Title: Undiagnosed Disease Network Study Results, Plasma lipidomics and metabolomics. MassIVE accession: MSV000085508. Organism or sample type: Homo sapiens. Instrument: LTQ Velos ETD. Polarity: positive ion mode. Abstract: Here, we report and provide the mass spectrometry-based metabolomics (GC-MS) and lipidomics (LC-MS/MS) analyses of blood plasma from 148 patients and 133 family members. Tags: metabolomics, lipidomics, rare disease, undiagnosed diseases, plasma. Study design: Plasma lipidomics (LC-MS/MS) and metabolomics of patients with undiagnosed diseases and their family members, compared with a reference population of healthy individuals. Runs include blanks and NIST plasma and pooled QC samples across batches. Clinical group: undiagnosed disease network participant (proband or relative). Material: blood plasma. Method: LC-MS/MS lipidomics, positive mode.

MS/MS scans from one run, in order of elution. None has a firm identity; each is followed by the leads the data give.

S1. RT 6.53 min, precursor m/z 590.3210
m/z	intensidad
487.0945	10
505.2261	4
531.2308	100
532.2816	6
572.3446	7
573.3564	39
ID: Best ion formula, uncertain: C30H50NNaO7P+. This scan alone may not settle the call.

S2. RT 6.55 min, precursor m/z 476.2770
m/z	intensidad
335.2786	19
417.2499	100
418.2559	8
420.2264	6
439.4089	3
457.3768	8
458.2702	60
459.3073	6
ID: Best ion formula, uncertain: C23H43NO7P+. This scan alone may not settle the call.

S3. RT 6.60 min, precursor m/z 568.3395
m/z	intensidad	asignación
104.1068	46	C5H14NO+
184.0733	100	C5H15NO4P+
550.3297	9	C30H49NO6P+
568.3401	14	C30H51NO7P+ precursor
ID: Probably LPC 22:6, C30H50NO7P, as [M+H]+.

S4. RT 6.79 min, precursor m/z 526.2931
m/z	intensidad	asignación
181.0025	7
385.2459	37	C21H31N5O2+•
467.2168	7	C27H27N6O2+
508.2803	100	C30H34N7O+
ID: [M+H]+ of C30H35N7O2; a weak lead is Almonertinib, C=CC(=O)Nc1cc(Nc2nccc(-c3cn(C4CC4)c4ccccc34)n2)c(OC)cc1N(C)CCN(C)C or something close to it. This scan alone may not settle the call.
Structure candidates for C30H35N7O2 [M+H]+, most likely first: Almonertinib, C=CC(=O)Nc1cc(Nc2nccc(-c3cn(C4CC4)c4ccccc34)n2)c(OC)cc1N(C)CCN(C)C, p=0.16 | something else, p=0.84

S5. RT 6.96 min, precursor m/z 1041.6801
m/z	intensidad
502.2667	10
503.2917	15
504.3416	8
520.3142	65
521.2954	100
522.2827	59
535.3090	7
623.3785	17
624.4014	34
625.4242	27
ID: Best ion formula, uncertain: C52H101N2O14P2+. The selected precursor is its M+2 isotope peak.

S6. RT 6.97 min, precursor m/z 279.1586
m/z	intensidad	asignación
95.0853	5	C7H11+
104.1070	6
112.9909	4
149.0232	100	C8H5O3+
184.0733	9
222.2216	6
236.2364	9
240.0994	3
ID: Likely formula C16H22O4 ([M+H]+, ion C16H23O4+). Class: Benzene and substituted derivatives. This scan alone may not settle the call.
Structure candidates for C16H22O4 [M+H]+, most likely first: Diisobutyl phthalate, CC(C)COC(=O)c1ccccc1C(=O)OCC(C)C, p=0.23 | Dibutyl phthalate, CCCCOC(=O)c1ccccc1C(=O)OCCCC, p=0.04 | Octyl hydrogen phthalate, CCCCCCCCOC(=O)c1ccccc1C(=O)O, p=0.04 | something else, p=0.69

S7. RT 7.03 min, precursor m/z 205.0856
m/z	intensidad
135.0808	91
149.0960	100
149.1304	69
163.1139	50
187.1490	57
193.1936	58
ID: Best ion formula, uncertain: C12H13O3+.

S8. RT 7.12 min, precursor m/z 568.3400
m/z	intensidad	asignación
146.9819	73	C2H5NaO4P+
363.2896	29	C23H39O3+
385.2716	16
509.2642	100	C25H43NaO7P+
568.3382	27	C28H52NNaO7P+ precursor
ID: Probably LPC 20:3, C28H52NO7P, as [M+Na]+.

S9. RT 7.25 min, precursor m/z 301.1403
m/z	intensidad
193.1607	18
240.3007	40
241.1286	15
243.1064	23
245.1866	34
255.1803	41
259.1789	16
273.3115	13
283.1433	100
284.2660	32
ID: The ion is C16H22NaO4+. Another ion of the same compound would help confirm this. Some main peaks are unassigned, so the spectrum may be mixed.

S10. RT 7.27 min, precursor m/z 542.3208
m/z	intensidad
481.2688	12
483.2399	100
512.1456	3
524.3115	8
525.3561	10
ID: Best ion formula, uncertain: C26H50NNaO7P+.

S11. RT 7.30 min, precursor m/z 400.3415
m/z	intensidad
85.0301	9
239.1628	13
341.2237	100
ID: Best ion formula, uncertain: C23H46NO4+. Some main peaks are unassigned, so the spectrum may be mixed.

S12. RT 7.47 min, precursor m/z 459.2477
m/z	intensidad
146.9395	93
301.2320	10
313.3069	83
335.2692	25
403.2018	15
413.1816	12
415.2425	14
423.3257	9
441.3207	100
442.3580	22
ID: Best ion formula, uncertain: C21H41NaO7P+. This scan alone may not settle the call. Some main peaks are unassigned, so the spectrum may be mixed.

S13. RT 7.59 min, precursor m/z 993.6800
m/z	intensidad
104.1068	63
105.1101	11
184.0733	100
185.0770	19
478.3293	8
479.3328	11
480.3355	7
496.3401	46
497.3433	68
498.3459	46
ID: Best ion formula, uncertain: C48H101N2O14P2+. The selected precursor is its M+2 isotope peak.

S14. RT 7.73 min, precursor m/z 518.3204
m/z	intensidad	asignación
104.1068	42	C5H14NO+
146.9818	10	C2H5NaO4P+
313.2737	8	C19H37O3+
459.2482	100	C21H41NaO7P+
518.3216	5	C24H50NNaO7P+ precursor
ID: Probably LPC 16:0, C24H50NO7P, as [M+Na]+.

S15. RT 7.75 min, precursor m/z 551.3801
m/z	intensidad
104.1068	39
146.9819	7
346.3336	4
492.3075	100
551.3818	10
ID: Neutral losses: C3H9N to 492.3075. Fragments with one fitting formula: 104.1068 C5H14NO+. Possible markers: 104.1068 (choline).

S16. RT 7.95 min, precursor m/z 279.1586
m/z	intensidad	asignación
95.0853	7	C7H11+
109.1010	6	C8H13+
123.1169	5	C9H15+
137.1318	4
149.0233	100	C8H5O3+
149.1333	3
261.2195	4
262.1800	3
ID: [M+H]+ of C16H22O4; a weak lead is Dibutyl phthalate, CCCCOC(=O)c1ccccc1C(=O)OCCCC or something close to it. Class: Benzene and substituted derivatives.
Structure candidates for C16H22O4 [M+H]+, most likely first: Dibutyl phthalate, CCCCOC(=O)c1ccccc1C(=O)OCCCC, p=0.51 | Diisobutyl phthalate, CC(C)COC(=O)c1ccccc1C(=O)OCC(C)C, p=0.07 | MEHP, CCCCC(CC)COC(=O)c1ccccc1C(=O)O, p=0.05 | something else, p=0.37

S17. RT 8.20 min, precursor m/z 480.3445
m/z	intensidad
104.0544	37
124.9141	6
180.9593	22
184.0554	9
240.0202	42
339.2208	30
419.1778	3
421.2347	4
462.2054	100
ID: The ion is C24H51NO6P+. This scan alone may not settle the call.

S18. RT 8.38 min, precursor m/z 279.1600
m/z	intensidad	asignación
95.0853	14	C7H11+
109.1010	6	C8H13+
123.1170	5	C9H15+
137.1326	9	C10H17+
149.0233	100	C8H5O3+
173.1325	3
209.1528	4
243.2109	3
261.2207	7
ID: Likely formula C16H22O4 ([M+H]+, ion C16H23O4+). Class: Benzene and substituted derivatives.
Structure candidates for C16H22O4 [M+H]+, most likely first: Dibutyl phthalate, CCCCOC(=O)c1ccccc1C(=O)OCCCC, p=0.30 | Diisobutyl phthalate, CC(C)COC(=O)c1ccccc1C(=O)OCC(C)C, p=0.10 | MEHP, CCCCC(CC)COC(=O)c1ccccc1C(=O)O, p=0.04 | something else, p=0.56

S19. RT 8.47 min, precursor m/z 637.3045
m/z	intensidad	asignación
337.0237	7	C11H15O8P2+
393.0862	17	C15H23O8P2+
469.1176	5	C21H27O8P2+
525.1802	37	C25H35O8P2+
581.2424	100	C29H43O8P2+
637.3054	15	C33H51O8P2+ precursor
ID: [M+H]+ of C33H50O8P2; best candidate, uncertain: CC(C)(C)c1ccc(OP2(=O)OCC3(CO2)COP(=O)(Oc2ccc(C(C)(C)C)cc2C(C)(C)C)OC3)c(C(C)(C)C)c1. This scan alone may not settle the call.
Structure candidates for C33H50O8P2 [M+H]+, most likely first: CC(C)(C)c1ccc(OP2(=O)OCC3(CO2)COP(=O)(Oc2ccc(C(C)(C)C)cc2C(C)(C)C)OC3)c(C(C)(C)C)c1, p=0.60 | something else, p=0.40

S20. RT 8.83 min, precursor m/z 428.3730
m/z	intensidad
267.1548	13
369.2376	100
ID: Best ion formula, uncertain: C25H50NO4+. Some main peaks are unassigned, so the spectrum may be mixed.

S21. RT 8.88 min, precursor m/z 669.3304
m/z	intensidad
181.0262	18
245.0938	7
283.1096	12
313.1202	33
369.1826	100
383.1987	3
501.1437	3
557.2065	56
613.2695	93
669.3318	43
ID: Candidate ion formulas, none certain: C41H46N2NaO5+, score 0.12. Neutral losses: C4H8 to 613.2695.

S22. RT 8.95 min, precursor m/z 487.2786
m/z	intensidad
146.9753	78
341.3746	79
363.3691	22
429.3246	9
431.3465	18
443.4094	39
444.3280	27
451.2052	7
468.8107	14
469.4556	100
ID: Best ion formula, uncertain: C23H45NaO7P+. This scan alone may not settle the call. Some main peaks are unassigned, so the spectrum may be mixed.

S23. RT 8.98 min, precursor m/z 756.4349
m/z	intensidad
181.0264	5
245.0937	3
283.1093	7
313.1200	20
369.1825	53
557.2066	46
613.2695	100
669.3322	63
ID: Candidate ion formulas, none certain: C39H68NO9P2+, score 0.32.

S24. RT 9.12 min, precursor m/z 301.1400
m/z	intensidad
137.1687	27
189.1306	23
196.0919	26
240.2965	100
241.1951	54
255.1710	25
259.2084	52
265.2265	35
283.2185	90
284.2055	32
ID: Best ion formula, uncertain: C16H22NaO4+. This scan alone may not settle the call. Some main peaks are unassigned, so the spectrum may be mixed.

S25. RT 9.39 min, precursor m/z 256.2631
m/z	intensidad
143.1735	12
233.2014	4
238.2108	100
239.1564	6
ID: Best ion formula, uncertain: C16H34NO+. Some main peaks are unassigned, so the spectrum may be mixed.

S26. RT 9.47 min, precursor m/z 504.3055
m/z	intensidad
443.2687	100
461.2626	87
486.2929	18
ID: The ion is C23H48NNaO7P+. This scan alone may not settle the call.

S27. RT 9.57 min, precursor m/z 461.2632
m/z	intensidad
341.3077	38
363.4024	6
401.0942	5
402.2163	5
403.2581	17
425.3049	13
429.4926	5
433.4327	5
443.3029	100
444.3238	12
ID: The ion is C21H43NaO7P+. This scan alone may not settle the call. Some main peaks are unassigned, so the spectrum may be mixed.

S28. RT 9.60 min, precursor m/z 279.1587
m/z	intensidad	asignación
95.0853	8	C7H11+
123.1167	4	C9H15+
137.1321	4	C10H17+
149.0233	100	C8H5O3+
195.1404	3
198.8960	4
261.2198	4
ID: [M+H]+ of C16H22O4; a weak lead is Dibutyl phthalate, CCCCOC(=O)c1ccccc1C(=O)OCCCC or something close to it. Class: Benzene and substituted derivatives.
Structure candidates for C16H22O4 [M+H]+, most likely first: Dibutyl phthalate, CCCCOC(=O)c1ccccc1C(=O)OCCCC, p=0.51 | Diisobutyl phthalate, CC(C)COC(=O)c1ccccc1C(=O)OCC(C)C, p=0.07 | MEHP, CCCCC(CC)COC(=O)c1ccccc1C(=O)O, p=0.05 | something else, p=0.37

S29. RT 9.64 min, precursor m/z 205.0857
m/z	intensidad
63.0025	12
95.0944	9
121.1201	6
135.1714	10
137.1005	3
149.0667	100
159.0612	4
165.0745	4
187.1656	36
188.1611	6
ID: Best ion formula, uncertain: C12H13O3+. This scan alone may not settle the call. Some main peaks are unassigned, so the spectrum may be mixed.

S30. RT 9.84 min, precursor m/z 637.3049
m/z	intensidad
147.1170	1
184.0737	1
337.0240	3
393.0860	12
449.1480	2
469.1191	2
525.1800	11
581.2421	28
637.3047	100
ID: Candidate ion formulas, none certain: C29H49O15+, score 0.88. If right, neutral C29H48O15, [M+H]+. If C29H49O15+: fragment formulas: 581.2421 C25H41O15+, 525.1800 C21H33O15+, 469.1191 C17H25O15+, 449.1480 C15H29O15+, 393.0860 C11H21O15+, 337.0240 C7H13O15+, 147.1170 C11H15+. Neutral losses: C4H8 to 581.2421.

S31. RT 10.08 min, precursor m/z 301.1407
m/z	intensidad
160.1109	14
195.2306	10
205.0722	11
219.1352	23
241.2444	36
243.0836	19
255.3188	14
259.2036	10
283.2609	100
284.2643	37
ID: Best ion formula, uncertain: C16H22NaO4+. This scan alone may not settle the call. Some main peaks are unassigned, so the spectrum may be mixed.

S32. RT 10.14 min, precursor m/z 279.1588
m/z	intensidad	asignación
109.1011	4	C8H13+
137.1321	3
149.0233	100	C8H5O3+
220.9702	3
ID: Likely formula C16H22O4 ([M+H]+, ion C16H23O4+). Class: Benzene and substituted derivatives.
Structure candidates for C16H22O4 [M+H]+, most likely first: Dibutyl phthalate, CCCCOC(=O)c1ccccc1C(=O)OCCCC, p=0.30 | Diisobutyl phthalate, CC(C)COC(=O)c1ccccc1C(=O)OCC(C)C, p=0.11 | MEHP, CCCCC(CC)COC(=O)c1ccccc1C(=O)O, p=0.08 | Octyl hydrogen phthalate, CCCCCCCCOC(=O)c1ccccc1C(=O)O, p=0.05 | something else, p=0.46

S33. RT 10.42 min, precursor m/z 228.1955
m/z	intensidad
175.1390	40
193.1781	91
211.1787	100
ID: Best ion formula, uncertain: C13H26NO2+. This scan alone may not settle the call. Some main peaks are unassigned, so the spectrum may be mixed.

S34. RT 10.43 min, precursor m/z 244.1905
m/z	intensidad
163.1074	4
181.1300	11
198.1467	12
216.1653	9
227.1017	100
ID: The ion is C13H26NO3+. This scan alone may not settle the call. Some main peaks are unassigned, so the spectrum may be mixed.
